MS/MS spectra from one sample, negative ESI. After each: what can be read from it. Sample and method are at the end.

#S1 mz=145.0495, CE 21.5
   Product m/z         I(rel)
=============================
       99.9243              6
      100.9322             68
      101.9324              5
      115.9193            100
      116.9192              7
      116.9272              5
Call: Reads as inorganic or metal-containing ion. (p = 0.80) The spectrum may be mixed. RT 4.0 min.

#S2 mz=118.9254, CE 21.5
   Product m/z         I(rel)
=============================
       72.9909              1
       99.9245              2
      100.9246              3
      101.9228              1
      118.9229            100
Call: Reads as inorganic or metal-containing ion. (p = 0.80). RT 4.0 min.

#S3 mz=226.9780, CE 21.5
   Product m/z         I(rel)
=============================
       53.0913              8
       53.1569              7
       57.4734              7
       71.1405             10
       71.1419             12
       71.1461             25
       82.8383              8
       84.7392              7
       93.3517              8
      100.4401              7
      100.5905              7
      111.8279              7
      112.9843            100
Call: Reads as inorganic or metal-containing ion. This scan alone may not settle the call. (p = 0.78). RT 4.0 min.

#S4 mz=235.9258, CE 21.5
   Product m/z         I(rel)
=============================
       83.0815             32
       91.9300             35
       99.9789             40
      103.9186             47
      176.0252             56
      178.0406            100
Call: Reads as inorganic or metal-containing ion. This scan alone may not settle the call. (p = 0.78). RT 4.0 min.

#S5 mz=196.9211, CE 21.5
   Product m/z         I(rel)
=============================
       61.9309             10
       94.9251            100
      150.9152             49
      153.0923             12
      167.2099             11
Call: Reads as inorganic or metal-containing ion. This scan alone may not settle the call. (p = 0.78). RT 4.0 min.

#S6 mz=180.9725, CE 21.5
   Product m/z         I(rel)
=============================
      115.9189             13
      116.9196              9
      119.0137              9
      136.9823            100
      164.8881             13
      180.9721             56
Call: Reads as inorganic or metal-containing ion. (p = 0.65). RT 4.0 min.

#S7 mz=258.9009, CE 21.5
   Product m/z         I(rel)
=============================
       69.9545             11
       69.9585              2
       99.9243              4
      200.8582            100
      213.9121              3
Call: Reads as inorganic or metal-containing ion. This scan alone may not settle the call. (p = 0.78). RT 4.0 min.

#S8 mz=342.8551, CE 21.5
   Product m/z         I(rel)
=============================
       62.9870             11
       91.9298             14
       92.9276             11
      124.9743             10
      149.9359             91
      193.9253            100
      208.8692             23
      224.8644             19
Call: Reads as inorganic or metal-containing ion. (p = 0.80). RT 4.0 min.

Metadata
Source: Solanum lycopersicum
Acquired on: Thermo Q Exactive Plus Orbitrap
This injection: method: C30 reversed phase, negative mode; material: roots; extract: isopropanol/chloroform/methanol lipid extraction; strain: Moneymaker; treatment: hypoxia (48 h waterlogging)
Title: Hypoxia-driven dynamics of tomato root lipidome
